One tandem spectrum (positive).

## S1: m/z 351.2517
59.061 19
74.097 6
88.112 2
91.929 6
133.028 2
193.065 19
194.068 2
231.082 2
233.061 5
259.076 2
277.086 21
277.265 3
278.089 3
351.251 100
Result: Low-mass fragments fit 88.112 C5H14N+, 74.097 C4H12N+, 59.061 C2H7N2+. It comes off at 164 s.

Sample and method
Organism: Homo sapiens
MS platform: Q-Exactive
Preparation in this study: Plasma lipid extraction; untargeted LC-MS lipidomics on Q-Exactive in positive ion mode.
Method: positive mode LC-MS, Q-Exactive
Clinical group: early-stage lung cancer
Material: plasma
Study: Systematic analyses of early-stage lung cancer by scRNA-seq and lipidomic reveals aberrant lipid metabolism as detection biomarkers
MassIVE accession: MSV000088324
